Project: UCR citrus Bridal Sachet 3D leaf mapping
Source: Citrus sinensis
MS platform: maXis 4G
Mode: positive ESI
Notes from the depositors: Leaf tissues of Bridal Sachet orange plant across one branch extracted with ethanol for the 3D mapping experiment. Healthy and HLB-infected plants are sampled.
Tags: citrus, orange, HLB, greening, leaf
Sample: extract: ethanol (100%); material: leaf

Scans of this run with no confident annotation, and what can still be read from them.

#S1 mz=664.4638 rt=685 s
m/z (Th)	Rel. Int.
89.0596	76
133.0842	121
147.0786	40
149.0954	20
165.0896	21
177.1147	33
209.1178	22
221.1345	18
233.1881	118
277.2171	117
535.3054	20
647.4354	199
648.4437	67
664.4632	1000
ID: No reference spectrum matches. No formula scored well. Mass differences fit NH3 to 647.4354. By mass alone: 89.0596 C4H9O2+. Often a marker: 89.0596 (polyethylene glycol unit); isomers are possible.

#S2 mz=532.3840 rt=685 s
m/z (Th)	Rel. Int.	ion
89.0583	124
121.0640	81	C8H9O+
133.0851	196
147.0785	42
165.0881	49
177.1074	42
233.1886	187	C16H25O+ (piece *CCOc1ccc(C(C)(C)CC(C)(C)C)cc1)
277.2144	146	C18H29O2+ (piece *CCOCCOc1ccc(C(C)(C)CC(C)(C)C)cc1)
321.2466	44
403.2312	141	C20H35O8+ (piece *c1ccc(OCCOCCOCCOCCOCCOCCOCCO)cc1)
515.3570	659	C28H51O8+ loss of NH3
516.3592	203
517.3609	63
532.3831	1000	C28H54NO8+ (precursor)
ID: [M+NH4]+ of C28H50O8, probably CC(C)(C)CC(C)(C)c1ccc(OCCOCCOCCOCCOCCOCCOCCO)cc1. Class: Benzene and substituted derivatives. Estimated probability 0.76.
Candidates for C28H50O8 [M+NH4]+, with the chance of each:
  CC(C)(C)CC(C)(C)c1ccc(OCCOCCOCCOCCOCCOCCOCCO)cc1: 76%
  CCCCCC(C)(C)c1ccc(OCCOCCOCCOCCOCCOCCOCCO)cc1: 4%
  not listed: 20%

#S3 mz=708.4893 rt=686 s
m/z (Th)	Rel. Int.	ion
89.0600	65	C4H9O2+
121.0648	30	C8H9O+
133.0858	57	C6H13O3+
147.0806	33	C10H11O+
149.0945	34
177.1110	55	C8H17O4+
209.1159	20	C12H17O3+
233.1902	153	C16H25O+
277.2159	81	C18H29O2+
321.2406	21	C20H33O3+
691.4647	184
692.4665	88
693.4556	22
708.4890	1000	C36H70NO12+ (precursor)
ID: Likely formula C36H66O12 ([M+NH4]+, ion C36H70NO12+). Estimated probability 0.95.
Candidates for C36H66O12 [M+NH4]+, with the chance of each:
  Octoxynol-11, CC(C)(C)CC(C)(C)c1ccc(OCCOCCOCCOCCOCCOCCOCCOCCOCCOCCOCCO)cc1: 51%
  CCCCCCCCc1ccc(OCCOCCOCCOCCOCCOCCOCCOCCOCCOCCOCCO)cc1: 11%
  not listed: 38%

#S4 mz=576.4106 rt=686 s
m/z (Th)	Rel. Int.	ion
89.0586	97	C4H9O2+ (piece *CCOCCO)
121.0646	47	C8H9O+
133.0843	126
147.0776	33
165.0890	46
177.1108	47	C8H17O4+ (piece *CCOCCOCCOCCO)
221.1392	37
233.1884	134	C16H25O+ (piece *CCOc1ccc(C(C)(C)CC(C)(C)C)cc1)
277.2133	117
447.2582	55	C22H39O9+ (piece *c1ccc(OCCOCCOCCOCCOCCOCCOCCOCCO)cc1)
559.3823	371	C30H55O9+ loss of NH3
560.3876	159
561.3889	36
576.4103	1000	C30H58NO9+ (precursor)
ID: [M+NH4]+ of C30H54O9, probably Anapoe-X-114, CC(C)(C)CC(C)(C)c1ccc(OCCOCCOCCOCCOCCOCCOCCOCCO)cc1. Class: Benzene and substituted derivatives. Estimated probability 0.75.
Candidates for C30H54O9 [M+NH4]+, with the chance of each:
  Anapoe-X-114, CC(C)(C)CC(C)(C)c1ccc(OCCOCCOCCOCCOCCOCCOCCOCCO)cc1: 75%
  CCCCCCCCc1ccc(OCCOCCOCCOCCOCCOCCOCCOCCO)cc1: 4%
  not listed: 21%

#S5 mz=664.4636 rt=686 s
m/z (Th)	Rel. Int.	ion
89.0594	87	C4H9O2+
121.0634	44	C8H9O+
133.0853	120	C6H13O3+
147.0785	29
165.0911	40	C10H13O2+
177.1131	25	C11H15NO+•
233.1888	111	C16H25O+
234.1931	22
277.2143	99	C18H29O2+
278.2174	35
535.3124	31	C26H47O11+
647.4344	183	C34H63O11+ loss of NH3
648.4389	104
664.4629	1000	C34H66NO11+ (precursor)
ID: [M+NH4]+ of C34H62O11; best candidate, uncertain: Oxtoxynol-10, CC(C)(C)CC(C)(C)c1ccc(OCCOCCOCCOCCOCCOCCOCCOCCOCCOCCO)cc1. Class: Benzene and substituted derivatives. Estimated probability 0.59.
Candidates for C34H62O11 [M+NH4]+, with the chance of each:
  Oxtoxynol-10, CC(C)(C)CC(C)(C)c1ccc(OCCOCCOCCOCCOCCOCCOCCOCCOCCOCCO)cc1: 59%
  CCCCCCCCc1ccc(OCCOCCOCCOCCOCCOCCOCCOCCOCCOCCO)cc1: 10%
  CCCCCC(C)(C)c1ccc(OCCOCCOCCOCCOCCOCCOCCOCCOCCOCCO)cc1: 4%
  not listed: 27%

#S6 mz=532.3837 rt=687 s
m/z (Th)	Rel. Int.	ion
89.0602	102
121.0648	51	C8H9O+
133.0838	164
165.0905	60	C10H13O2+
177.1120	50
233.1895	138	C16H25O+ (piece *CCOc1ccc(C(C)(C)CC(C)(C)C)cc1)
277.2181	156
321.2416	37
403.2301	146	C20H35O8+ (piece *c1ccc(OCCOCCOCCOCCOCCOCCOCCO)cc1)
515.3577	750	C28H51O8+ loss of NH3
516.3625	202
532.3838	1000	C28H54NO8+ (precursor)
ID: [M+NH4]+ of C28H50O8, probably CC(C)(C)CC(C)(C)c1ccc(OCCOCCOCCOCCOCCOCCOCCO)cc1. Class: Benzene and substituted derivatives. Estimated probability 0.76.
Candidates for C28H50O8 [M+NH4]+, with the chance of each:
  CC(C)(C)CC(C)(C)c1ccc(OCCOCCOCCOCCOCCOCCOCCO)cc1: 76%
  CCCCCC(C)(C)c1ccc(OCCOCCOCCOCCOCCOCCOCCO)cc1: 4%
  not listed: 20%

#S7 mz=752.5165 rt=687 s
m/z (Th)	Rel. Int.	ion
89.0585	120	C4H9O2+
121.0629	86
133.0848	64	C6H13O3+
147.0799	64	C10H11O+
149.0943	29
177.1113	45	C8H17O4+
233.1895	144	C16H25O+
234.1930	31
277.2148	180	C18H29O2+
278.2177	29
735.4899	105	C38H71O13+ loss of NH3
736.5008	65
737.5007	30
752.5174	1000	C38H74NO13+ (precursor)
ID: [M+NH4]+ of C38H70O13; a weak lead is CC(C)(C)CC(C)(C)c1ccc(OCCOCCOCCOCCOCCOCCOCCOCCOCCOCCOCCOCCO)cc1 or something close to it. Estimated probability 0.52.
Candidates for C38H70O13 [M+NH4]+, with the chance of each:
  CC(C)(C)CC(C)(C)c1ccc(OCCOCCOCCOCCOCCOCCOCCOCCOCCOCCOCCOCCO)cc1: 46%
  CCCCCCCCc1ccc(OCCOCCOCCOCCOCCOCCOCCOCCOCCOCCOCCOCCO)cc1: 12%
  not listed: 42%

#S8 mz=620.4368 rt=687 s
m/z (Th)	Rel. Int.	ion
89.0598	49	C4H9O2+
121.0630	16
133.0858	51	C6H13O3+
147.0786	17
165.0922	37
177.1111	32	C8H17O4+
233.1893	73	C16H25O+
234.1892	14
277.2151	65	C18H29O2+
491.2819	29	C24H43O10+
603.4107	281	C32H59O10+ loss of NH3
604.4145	73
605.4197	15
620.4364	1000	C32H62NO10+ (precursor)
ID: [M+NH4]+ of C32H58O10; best candidate, uncertain: Igepal CA, CC(C)(C)CC(C)(C)c1ccc(OCCOCCOCCOCCOCCOCCOCCOCCOCCO)cc1. Class: Benzene and substituted derivatives. Estimated probability 0.59.
Candidates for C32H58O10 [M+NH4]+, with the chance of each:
  Igepal CA, CC(C)(C)CC(C)(C)c1ccc(OCCOCCOCCOCCOCCOCCOCCOCCOCCO)cc1: 59%
  CCCCCCCCc1ccc(OCCOCCOCCOCCOCCOCCOCCOCCOCCO)cc1: 13%
  not listed: 28%

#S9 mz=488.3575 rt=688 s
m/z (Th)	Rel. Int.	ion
89.0591	165
121.0637	110	C8H9O+
133.0851	128
165.0894	149	C10H13O2+
177.1147	57
209.1163	63	C12H17O3+
233.1897	203	C16H25O+ (piece *CCOc1ccc(C(C)(C)CC(C)(C)C)cc1)
271.1486	59
277.2160	156
359.2054	482	C18H31O7+ (piece *c1ccc(OCCOCCOCCOCCOCCOCCO)cc1)
360.2111	98
471.3307	1000	C26H47O7+ loss of NH3
472.3373	286
488.3586	822	C26H50NO7+ (precursor)
ID: [M+NH4]+ of C26H46O7, probably CC(C)(C)CC(C)(C)c1ccc(OCCOCCOCCOCCOCCOCCO)cc1. Class: Benzene and substituted derivatives. Estimated probability 0.76.
Candidates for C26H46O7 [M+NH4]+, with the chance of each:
  CC(C)(C)CC(C)(C)c1ccc(OCCOCCOCCOCCOCCOCCO)cc1: 76%
  not listed: 24%

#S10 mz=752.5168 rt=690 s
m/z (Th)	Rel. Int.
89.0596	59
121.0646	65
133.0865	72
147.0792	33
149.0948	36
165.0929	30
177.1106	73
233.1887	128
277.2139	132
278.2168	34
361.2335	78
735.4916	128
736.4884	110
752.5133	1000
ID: Ion formula probably C38H74NO13+. A better scan would help confirm this.

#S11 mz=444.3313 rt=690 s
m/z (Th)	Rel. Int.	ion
89.0594	174
121.0624	101
133.0830	202
147.0783	86
165.0916	148
233.1853	151
271.1563	42
277.2127	79
315.1788	725	C16H27O6+ (piece *c1ccc(OCCOCCOCCOCCOCCO)cc1)
316.1787	100
427.3020	1000	C24H43O6+ loss of NH3
428.3086	207
429.2961	61
444.3333	395	C24H46NO6+ (precursor)
ID: [M+NH4]+ of C24H42O6, probably CC(C)(C)CC(C)(C)c1ccc(OCCOCCOCCOCCOCCO)cc1. Class: Benzene and substituted derivatives. A better scan would help confirm this. Estimated probability 0.72.
Candidates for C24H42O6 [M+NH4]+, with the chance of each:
  CC(C)(C)CC(C)(C)c1ccc(OCCOCCOCCOCCOCCO)cc1: 72%
  not listed: 28%

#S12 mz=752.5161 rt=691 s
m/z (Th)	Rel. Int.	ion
89.0590	62	C4H9O2+
121.0643	37	C8H9O+
133.0853	95	C6H13O3+
147.0796	36	C10H11O+
149.0998	26
177.1124	39	C8H17O4+
233.1901	191	C16H25O+
277.2104	85
321.2410	29	C20H33O3+
361.2319	72
735.4918	165
736.4731	36
736.5041	45
752.5167	1000	C38H74NO13+ (precursor)
ID: Likely formula C38H70O13 ([M+NH4]+, ion C38H74NO13+). Estimated probability 0.83.
Candidates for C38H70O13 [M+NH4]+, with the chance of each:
  CC(C)(C)CC(C)(C)c1ccc(OCCOCCOCCOCCOCCOCCOCCOCCOCCOCCOCCOCCO)cc1: 51%
  CCCCCCCCc1ccc(OCCOCCOCCOCCOCCOCCOCCOCCOCCOCCOCCOCCO)cc1: 15%
  not listed: 34%

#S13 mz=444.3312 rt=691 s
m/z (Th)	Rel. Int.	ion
89.0602	90
121.0634	152	C8H9O+
133.0855	162
147.0767	40
165.0862	91
177.1098	69
209.1129	48
233.1883	137	C16H25O+ (piece *CCOc1ccc(C(C)(C)CC(C)(C)C)cc1)
277.2072	59
315.1789	641	C16H27O6+ (piece *c1ccc(OCCOCCOCCOCCOCCO)cc1)
427.3032	1000	C24H43O6+ loss of NH3
428.3100	99
444.3309	367	C24H46NO6+ (precursor)
ID: [M+NH4]+ of C24H42O6, probably CC(C)(C)CC(C)(C)c1ccc(OCCOCCOCCOCCOCCO)cc1. Class: Benzene and substituted derivatives. Estimated probability 0.73.
Candidates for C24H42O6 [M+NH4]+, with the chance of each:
  CC(C)(C)CC(C)(C)c1ccc(OCCOCCOCCOCCOCCO)cc1: 73%
  CCCCCC(C)(C)c1ccc(OCCOCCOCCOCCOCCO)cc1: 5%
  not listed: 22%

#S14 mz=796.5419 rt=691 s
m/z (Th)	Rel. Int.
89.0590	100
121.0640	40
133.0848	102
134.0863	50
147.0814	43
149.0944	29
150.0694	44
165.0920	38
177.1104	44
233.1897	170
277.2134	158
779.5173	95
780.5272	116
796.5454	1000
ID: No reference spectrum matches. No formula scored well. Mass differences fit NH3 to 779.5173. By mass alone: 89.0590 C4H9O2+. Often a marker: 89.0590 (polyethylene glycol unit); isomers are possible.

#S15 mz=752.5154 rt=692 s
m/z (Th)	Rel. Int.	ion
87.0445	16	C4H7O2+
89.0585	76	C4H9O2+
121.0657	21
133.0849	63	C6H13O3+
147.0757	28
165.0916	19
177.1131	50	C11H15NO+•
233.1891	91	C16H25O+
234.1908	36
277.2150	70	C18H29O2+
361.2356	36	C22H33O4+
735.4867	122	C38H71O13+ loss of NH3
736.4996	50
752.5145	1000
ID: Ion formula probably C38H74NO13+. Estimated probability 0.89.

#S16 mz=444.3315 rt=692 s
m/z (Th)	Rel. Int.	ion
89.0593	129
121.0633	109
133.0861	148
165.0908	86	C10H13O2+
233.1908	102
277.2149	108
315.1808	665	C16H27O6+ (piece *c1ccc(OCCOCCOCCOCCOCCO)cc1)
316.1832	125
427.3043	1000	C24H43O6+ loss of NH3
428.3070	225
444.3319	273	C24H46NO6+ (precursor)
ID: [M+NH4]+ of C24H42O6, probably CC(C)(C)CC(C)(C)c1ccc(OCCOCCOCCOCCOCCO)cc1. Class: Benzene and substituted derivatives. Estimated probability 0.74.
Candidates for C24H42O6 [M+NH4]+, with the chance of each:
  CC(C)(C)CC(C)(C)c1ccc(OCCOCCOCCOCCOCCO)cc1: 74%
  CCCCCC(C)(C)c1ccc(OCCOCCOCCOCCOCCO)cc1: 5%
  not listed: 21%

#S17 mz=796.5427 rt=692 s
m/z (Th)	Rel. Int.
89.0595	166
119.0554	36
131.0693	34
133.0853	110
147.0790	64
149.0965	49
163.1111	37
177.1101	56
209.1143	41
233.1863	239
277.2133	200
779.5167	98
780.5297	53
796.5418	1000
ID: Ion formula C40H78NO14+; adduct and structure open. A better scan would help confirm this.

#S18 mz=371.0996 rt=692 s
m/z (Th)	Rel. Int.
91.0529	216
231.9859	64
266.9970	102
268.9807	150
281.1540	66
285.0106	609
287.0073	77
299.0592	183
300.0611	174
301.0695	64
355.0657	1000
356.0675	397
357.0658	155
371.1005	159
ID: Reads as siloxane background ion. Estimated probability 0.95.

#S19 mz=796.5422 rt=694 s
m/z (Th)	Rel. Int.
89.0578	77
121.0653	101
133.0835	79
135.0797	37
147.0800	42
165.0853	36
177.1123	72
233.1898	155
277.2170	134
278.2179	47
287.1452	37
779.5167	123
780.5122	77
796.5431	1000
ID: Ion formula C40H78NO14+; adduct and structure open. A better scan would help confirm this.

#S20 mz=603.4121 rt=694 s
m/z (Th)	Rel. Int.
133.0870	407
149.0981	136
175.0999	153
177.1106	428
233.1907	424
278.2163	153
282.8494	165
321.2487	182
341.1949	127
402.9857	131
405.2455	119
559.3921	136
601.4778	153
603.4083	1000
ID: Ion formula probably C32H59O10+. A better scan would help confirm this.

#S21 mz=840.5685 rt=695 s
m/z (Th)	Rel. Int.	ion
89.0598	115	C4H9O2+
119.0864	17
131.0704	19	C6H11O3+
132.0715	18
133.0857	67	C6H13O3+
147.0817	23
177.1121	21	C8H17O4+
233.1874	72
246.1069	20
277.2137	43	C18H29O2+
669.4163	43
823.5394	108	C42H79O15+ loss of NH3
824.5359	35	C41H78NO15+ loss of CH4
840.5681	1000	C42H82NO15+ (precursor)
ID: Ion formula probably C42H82NO15+. A better scan would help confirm this. Estimated probability 0.82.
Candidates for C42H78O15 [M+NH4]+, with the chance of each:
  Triton X-100.14, CC(C)(C)CC(C)(C)c1ccc(OCCOCCOCCOCCOCCOCCOCCOCCOCCOCCOCCOCCOCCOCCO)cc1: 10%
  CCCCCCCCc1ccc(OCCOCCOCCOCCOCCOCCOCCOCCOCCOCCOCCOCCOCCOCCO)cc1: 8%
  not listed: 82%

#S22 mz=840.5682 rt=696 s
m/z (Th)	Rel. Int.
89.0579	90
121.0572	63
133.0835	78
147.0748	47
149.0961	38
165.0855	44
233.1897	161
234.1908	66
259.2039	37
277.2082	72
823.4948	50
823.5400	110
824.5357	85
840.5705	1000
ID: Ion formula probably C42H82NO15+. A better scan would help confirm this.

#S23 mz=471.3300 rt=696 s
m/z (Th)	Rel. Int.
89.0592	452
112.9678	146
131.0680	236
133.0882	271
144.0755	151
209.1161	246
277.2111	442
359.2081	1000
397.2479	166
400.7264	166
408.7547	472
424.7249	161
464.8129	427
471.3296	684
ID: Ion formula probably C26H47O7+. Some main peaks are unassigned, so the spectrum may be mixed.

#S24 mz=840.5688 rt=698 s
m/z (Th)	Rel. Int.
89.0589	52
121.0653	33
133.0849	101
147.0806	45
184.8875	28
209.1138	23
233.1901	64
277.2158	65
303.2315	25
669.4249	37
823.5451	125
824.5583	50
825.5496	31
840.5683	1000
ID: Ion formula C42H82NO15+; adduct and structure open. A better scan would help confirm this.

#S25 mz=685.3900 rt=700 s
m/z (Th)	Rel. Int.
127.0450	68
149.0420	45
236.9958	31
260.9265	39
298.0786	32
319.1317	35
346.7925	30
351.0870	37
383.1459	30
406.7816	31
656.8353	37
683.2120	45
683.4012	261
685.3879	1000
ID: Ion formula probably C34H62KO11+. Another ion of the same compound would help confirm this.

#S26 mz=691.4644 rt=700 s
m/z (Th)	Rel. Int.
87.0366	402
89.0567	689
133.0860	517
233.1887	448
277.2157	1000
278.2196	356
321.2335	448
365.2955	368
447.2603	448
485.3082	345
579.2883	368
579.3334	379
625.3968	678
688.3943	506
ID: Ion formula probably C36H67O12+. A better scan would help confirm this. Some main peaks are unassigned, so the spectrum may be mixed.

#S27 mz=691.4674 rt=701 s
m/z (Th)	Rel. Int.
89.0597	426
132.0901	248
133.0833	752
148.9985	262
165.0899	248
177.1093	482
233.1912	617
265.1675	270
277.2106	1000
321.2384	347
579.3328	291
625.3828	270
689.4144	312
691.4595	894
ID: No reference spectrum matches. No formula scored well. By mass alone: 89.0597 C4H9O2+. Often a marker: 89.0597 (polyethylene glycol unit); isomers are possible.

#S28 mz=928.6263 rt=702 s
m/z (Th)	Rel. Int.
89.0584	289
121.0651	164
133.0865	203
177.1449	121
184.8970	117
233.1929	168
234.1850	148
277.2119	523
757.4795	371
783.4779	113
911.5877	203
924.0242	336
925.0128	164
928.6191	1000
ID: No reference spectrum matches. No formula scored well. By mass alone: 121.0651 C8H9O+, 89.0584 C4H9O2+. Often a marker: 89.0584 (polyethylene glycol unit); isomers are possible.

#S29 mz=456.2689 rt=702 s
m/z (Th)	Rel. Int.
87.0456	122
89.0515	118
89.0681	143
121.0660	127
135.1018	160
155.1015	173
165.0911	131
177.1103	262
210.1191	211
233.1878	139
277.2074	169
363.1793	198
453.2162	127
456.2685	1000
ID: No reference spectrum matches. No formula scored well. By mass alone: 165.0911 C10H13O2+, 135.1018 C6H15O3+.
